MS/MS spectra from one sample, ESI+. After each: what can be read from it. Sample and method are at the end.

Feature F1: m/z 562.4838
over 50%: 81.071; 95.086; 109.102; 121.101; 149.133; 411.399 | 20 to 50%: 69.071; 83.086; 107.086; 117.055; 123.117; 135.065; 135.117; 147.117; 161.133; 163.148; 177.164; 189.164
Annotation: Formula candidates: C35H64NO4+ (70% of fragment height). Under C35H64NO4+: fragments: 177.164 C13H21+, 163.148 C12H19+, 161.133 C12H17+, 149.133 C11H17+, 147.117 C11H15+, 135.117 C10H15+, 135.065 C5H11O4+, 123.117 C9H15+, 121.101 C9H13+, 117.055 C5H9O3+, 109.102 C8H13+, 107.086 C8H11+, 95.086 C7H11+, 83.086 C6H11+, 81.071 C6H9+, 69.071 C5H9+. Observed at 17.2 min.

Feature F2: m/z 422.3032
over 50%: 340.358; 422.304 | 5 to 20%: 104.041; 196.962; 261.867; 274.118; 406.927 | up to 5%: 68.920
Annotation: Tentative composition C23H45KNO3+. Another ion of the same compound would help confirm this. Observed at 17.2 min.

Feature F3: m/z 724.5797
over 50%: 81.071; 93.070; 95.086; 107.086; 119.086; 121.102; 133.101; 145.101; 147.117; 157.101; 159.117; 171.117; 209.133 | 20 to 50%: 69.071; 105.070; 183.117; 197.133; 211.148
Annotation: By mass alone: 159.117 C12H15+, 147.117 C11H15+, 133.101 C10H13+, 121.102 C9H13+, 119.086 C9H11+, 107.086 C8H11+, 105.070 C8H9+, 95.086 C7H11+, 93.070 C7H9+, 81.071 C6H9+, 69.071 C5H9+. Observed at 17.3 min.

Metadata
Sample origin: Halapricum desulfurican
MS platform: Q Exactive
Material: archaeal cells, intact polar lipids
Strain: HSR12-1
Dataset: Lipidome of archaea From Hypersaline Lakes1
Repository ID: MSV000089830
